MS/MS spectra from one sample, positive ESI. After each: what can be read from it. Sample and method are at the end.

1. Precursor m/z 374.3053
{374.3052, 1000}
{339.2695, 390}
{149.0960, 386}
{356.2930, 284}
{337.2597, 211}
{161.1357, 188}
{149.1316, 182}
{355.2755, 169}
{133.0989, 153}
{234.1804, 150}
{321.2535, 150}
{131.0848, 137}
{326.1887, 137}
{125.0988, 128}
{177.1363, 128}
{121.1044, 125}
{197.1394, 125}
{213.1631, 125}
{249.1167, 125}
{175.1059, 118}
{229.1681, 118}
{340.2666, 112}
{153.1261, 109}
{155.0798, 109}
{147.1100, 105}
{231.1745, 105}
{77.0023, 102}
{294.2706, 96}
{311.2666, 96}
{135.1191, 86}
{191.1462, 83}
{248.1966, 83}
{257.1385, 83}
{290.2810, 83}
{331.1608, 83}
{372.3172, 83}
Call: Best ion formula, uncertain: C24H40NO2+. Elutes at 352 s.

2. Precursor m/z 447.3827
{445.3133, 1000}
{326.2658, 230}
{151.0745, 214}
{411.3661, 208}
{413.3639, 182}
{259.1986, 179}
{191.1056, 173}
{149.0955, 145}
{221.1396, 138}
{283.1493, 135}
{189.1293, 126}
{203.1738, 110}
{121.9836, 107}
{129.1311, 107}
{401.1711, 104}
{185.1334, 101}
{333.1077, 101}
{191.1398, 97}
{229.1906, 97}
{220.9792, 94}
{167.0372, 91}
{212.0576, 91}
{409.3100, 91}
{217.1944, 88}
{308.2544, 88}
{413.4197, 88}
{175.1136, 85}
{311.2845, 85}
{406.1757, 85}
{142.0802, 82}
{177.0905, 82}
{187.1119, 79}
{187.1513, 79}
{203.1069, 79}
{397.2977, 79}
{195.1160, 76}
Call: Best ion formula, uncertain: C29H51O3+. Some main peaks are unassigned, so the spectrum may be mixed. Elutes at 357 s.

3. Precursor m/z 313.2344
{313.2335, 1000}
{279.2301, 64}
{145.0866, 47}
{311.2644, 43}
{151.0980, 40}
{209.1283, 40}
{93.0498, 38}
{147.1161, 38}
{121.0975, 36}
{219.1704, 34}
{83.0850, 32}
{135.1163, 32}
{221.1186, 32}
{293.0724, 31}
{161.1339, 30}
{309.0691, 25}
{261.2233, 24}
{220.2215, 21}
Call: Best ion formula, uncertain: C16H34NaO4+. Another ion of the same compound would help confirm this. Elutes at 357 s.

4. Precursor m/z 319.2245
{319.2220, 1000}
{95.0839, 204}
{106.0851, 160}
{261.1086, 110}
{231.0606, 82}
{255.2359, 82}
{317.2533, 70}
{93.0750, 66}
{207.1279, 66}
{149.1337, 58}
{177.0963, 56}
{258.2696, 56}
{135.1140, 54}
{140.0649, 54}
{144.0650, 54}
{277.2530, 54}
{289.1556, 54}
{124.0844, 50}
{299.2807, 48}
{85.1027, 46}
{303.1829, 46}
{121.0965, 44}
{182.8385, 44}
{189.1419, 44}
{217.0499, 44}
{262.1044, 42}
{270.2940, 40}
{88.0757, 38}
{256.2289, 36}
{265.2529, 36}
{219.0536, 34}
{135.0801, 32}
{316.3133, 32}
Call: Composition C18H32NaO3+; not identified further. A better scan would help confirm this. Elutes at 359 s.

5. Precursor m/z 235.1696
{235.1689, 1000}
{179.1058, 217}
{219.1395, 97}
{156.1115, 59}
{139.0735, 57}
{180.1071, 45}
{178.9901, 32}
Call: Composition C15H23O2+; not identified further. A better scan would help confirm this. Elutes at 359 s.

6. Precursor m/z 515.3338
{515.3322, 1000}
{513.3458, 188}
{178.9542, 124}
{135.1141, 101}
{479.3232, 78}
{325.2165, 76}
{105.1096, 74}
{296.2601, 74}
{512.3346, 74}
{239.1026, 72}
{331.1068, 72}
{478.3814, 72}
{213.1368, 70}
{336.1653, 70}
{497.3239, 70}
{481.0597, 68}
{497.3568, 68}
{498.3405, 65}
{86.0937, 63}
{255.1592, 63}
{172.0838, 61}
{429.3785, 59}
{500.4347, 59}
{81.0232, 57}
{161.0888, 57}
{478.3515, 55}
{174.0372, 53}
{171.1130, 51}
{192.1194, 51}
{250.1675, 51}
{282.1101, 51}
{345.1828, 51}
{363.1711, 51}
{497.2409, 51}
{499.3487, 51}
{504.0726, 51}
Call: Best ion formula, uncertain: C29H48NaO6+. A better scan would help confirm this. Elutes at 359 s.

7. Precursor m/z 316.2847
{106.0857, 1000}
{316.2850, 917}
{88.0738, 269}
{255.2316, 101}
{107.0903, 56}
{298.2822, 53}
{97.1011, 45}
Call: Likely N-[2-(2-hydroxyethoxy)ethyl]tetradecanamide, CCCCCCCCCCCCCC(=O)NCCOCCO or a close isomer (C18H37NO3, [M+H]+). Class: Fatty Acyls. A better scan would help confirm this. Elutes at 360 s.
Peak formulas, by exact mass: 97.1011 C7H13+; 106.0857 C4H12NO2+; 255.2316 C16H31O2+; 316.2850 precursor
Ranked candidates for C18H37NO3 [M+H]+: 74% N-[2-(2-hydroxyethoxy)ethyl]tetradecanamide, CCCCCCCCCCCCCC(=O)NCCOCCO; 26% not listed

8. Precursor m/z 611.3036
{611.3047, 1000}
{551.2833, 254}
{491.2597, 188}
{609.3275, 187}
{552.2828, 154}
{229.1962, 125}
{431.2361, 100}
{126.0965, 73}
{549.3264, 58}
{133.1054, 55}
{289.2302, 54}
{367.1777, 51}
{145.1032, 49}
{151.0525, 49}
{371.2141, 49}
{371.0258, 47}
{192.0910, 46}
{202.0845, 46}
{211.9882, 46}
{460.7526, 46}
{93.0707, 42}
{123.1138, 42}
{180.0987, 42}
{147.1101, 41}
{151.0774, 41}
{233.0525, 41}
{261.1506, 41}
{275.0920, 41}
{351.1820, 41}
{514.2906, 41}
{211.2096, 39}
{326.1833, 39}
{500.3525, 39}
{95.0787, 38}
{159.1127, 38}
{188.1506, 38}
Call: Best ion formula, uncertain: C29H48NaO12+. A better scan would help confirm this. Elutes at 363 s.

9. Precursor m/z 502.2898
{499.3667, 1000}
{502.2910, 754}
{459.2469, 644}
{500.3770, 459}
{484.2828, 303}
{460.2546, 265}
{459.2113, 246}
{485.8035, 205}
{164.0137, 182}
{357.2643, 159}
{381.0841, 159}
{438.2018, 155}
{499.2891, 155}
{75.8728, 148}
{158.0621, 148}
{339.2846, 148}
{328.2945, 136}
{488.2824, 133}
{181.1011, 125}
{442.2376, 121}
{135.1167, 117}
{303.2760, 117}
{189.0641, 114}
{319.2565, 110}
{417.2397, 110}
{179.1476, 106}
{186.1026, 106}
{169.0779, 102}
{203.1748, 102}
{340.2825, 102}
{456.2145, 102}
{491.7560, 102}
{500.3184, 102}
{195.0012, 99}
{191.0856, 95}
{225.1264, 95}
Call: Best ion formula, uncertain: C23H46NNaO7P+. Elutes at 363 s.

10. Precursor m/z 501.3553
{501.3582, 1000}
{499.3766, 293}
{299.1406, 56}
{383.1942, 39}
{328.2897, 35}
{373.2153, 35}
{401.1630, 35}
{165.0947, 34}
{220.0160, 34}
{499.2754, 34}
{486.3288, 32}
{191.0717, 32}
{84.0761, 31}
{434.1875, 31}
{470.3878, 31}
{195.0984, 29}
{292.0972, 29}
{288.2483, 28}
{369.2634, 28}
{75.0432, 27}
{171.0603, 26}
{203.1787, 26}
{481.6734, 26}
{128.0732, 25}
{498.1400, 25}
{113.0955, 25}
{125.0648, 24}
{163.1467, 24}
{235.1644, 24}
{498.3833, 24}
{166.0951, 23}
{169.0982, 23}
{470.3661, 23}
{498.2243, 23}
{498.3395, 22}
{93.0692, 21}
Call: Small ions: 93.0692 C7H9+, 75.0432 C3H7O2+. No confident formula. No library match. Elutes at 364 s.

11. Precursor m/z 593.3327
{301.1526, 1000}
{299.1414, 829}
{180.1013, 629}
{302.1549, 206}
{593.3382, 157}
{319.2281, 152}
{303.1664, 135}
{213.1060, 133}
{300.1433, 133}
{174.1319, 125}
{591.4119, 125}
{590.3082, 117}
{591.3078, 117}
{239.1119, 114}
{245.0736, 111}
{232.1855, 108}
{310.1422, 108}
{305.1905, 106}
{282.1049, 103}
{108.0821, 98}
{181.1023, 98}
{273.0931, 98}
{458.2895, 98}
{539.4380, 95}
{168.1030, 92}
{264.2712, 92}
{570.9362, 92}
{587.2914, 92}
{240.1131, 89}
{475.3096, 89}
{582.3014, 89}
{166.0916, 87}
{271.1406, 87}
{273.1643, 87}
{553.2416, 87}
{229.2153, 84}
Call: Best ion formula, uncertain: C33H45N4O6+. Class: Tetrapyrroles and derivatives. Elutes at 365 s.
Peak formulas, by exact mass: 180.1013 C10H14NO2+; 229.2153 C14H29O2+; 240.1131 C14H14N3O+; 273.1643 C21H21+; 299.1414 C22H19O+; 301.1526 C17H21N2O3+; 303.1664 C12H23N4O5+; 305.1905 C22H25O+; 310.1422 C19H20NO3+; 319.2281 C23H29N+•; 458.2895 C27H40NO5+; 593.3382 precursor
Ranked candidates for C33H44N4O6 [M+H]+: 47% Urobilinogen, CCC1=C(C)C(Cc2[nH]c(Cc3[nH]c(CC4NC(=O)C(C)=C4CC)c(C)c3CCC(=O)O)c(CCC(=O)O)c2C)NC1=O; 53% not listed

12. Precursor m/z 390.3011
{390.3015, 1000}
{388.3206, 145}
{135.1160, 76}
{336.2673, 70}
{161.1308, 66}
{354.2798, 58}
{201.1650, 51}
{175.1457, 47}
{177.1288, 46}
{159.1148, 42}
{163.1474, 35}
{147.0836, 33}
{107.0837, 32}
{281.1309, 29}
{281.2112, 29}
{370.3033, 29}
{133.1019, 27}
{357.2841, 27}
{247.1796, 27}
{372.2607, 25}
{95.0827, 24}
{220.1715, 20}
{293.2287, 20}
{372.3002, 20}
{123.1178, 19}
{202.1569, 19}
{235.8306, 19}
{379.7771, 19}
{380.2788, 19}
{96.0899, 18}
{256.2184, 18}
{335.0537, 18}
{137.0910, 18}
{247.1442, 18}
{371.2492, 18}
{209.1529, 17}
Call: Best ion formula, uncertain: C24H40NO3+. Elutes at 367 s.

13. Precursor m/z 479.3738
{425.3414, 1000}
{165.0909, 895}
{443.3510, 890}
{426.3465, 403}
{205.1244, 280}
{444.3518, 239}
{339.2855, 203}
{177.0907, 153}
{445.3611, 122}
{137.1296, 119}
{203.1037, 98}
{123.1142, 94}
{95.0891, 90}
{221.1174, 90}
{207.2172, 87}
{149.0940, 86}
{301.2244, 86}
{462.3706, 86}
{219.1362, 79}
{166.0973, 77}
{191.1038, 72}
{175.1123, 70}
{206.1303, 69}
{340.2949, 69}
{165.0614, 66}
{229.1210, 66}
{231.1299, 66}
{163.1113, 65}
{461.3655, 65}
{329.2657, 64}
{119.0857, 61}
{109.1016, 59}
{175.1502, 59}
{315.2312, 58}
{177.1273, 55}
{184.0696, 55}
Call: Best ion formula, uncertain: C29H51O5+. A better scan would help confirm this. Elutes at 368 s.
Peak formulas, by exact mass: 109.1016 C8H13+; 119.0857 C9H11+; 163.1113 C11H15O+; 165.0909 C10H13O2+; 175.1123 C12H15O+; 177.0907 C11H13O2+; 177.1273 C12H17O+; 221.1174 C13H17O3+; 229.1210 C15H17O2+; 425.3414 C29H45O2+; 443.3510 C29H47O3+

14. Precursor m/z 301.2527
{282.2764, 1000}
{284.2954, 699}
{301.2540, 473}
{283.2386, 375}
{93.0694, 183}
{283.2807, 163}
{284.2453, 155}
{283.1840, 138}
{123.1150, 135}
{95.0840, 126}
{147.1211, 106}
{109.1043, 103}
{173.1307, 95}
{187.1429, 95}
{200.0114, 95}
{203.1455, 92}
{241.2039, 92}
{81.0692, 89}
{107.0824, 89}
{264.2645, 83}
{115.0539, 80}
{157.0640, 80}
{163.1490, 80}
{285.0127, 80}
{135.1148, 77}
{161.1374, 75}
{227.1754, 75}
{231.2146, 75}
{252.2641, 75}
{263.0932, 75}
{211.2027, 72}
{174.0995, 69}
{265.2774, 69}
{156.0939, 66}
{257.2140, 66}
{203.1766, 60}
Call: Best ion formula, uncertain: C21H33O+. Some main peaks are unassigned, so the spectrum may be mixed. Elutes at 368 s.

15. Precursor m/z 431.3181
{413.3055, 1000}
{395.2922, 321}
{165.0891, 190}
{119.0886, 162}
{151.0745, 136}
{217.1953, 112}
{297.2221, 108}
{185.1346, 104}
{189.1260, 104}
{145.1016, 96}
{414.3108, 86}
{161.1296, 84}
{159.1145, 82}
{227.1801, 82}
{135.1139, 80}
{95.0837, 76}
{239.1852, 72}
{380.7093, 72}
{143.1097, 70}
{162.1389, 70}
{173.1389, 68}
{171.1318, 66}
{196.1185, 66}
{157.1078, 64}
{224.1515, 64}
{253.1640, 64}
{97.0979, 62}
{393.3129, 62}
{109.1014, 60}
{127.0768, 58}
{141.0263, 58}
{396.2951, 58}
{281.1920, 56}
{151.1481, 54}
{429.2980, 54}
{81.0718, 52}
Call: Losses from the precursor: H2O to 413.3055. Small ions: 173.1389 C7H17N4O+, 157.1078 C6H13N4O+, 151.1481 C11H19+, 109.1014 C8H13+. No confident formula. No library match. Elutes at 370 s.

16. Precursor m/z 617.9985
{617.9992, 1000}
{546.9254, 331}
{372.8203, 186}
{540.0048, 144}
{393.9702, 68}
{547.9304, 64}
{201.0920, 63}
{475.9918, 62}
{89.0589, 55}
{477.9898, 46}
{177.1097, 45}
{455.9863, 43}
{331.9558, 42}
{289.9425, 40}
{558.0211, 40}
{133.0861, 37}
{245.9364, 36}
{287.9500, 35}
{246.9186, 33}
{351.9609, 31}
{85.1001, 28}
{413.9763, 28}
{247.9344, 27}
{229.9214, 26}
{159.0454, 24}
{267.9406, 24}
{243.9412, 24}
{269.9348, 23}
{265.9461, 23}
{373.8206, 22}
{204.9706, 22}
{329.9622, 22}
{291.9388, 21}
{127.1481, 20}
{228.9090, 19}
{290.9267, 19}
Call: Reads as inorganic or metal-containing ion. Elutes at 372 s.

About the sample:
Source: Homo sapiens
Mass spectrometer: maXis impact HD
Run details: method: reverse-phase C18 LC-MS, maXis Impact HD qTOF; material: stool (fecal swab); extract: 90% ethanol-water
Study: American Gut Phase 1 - Metabolomics
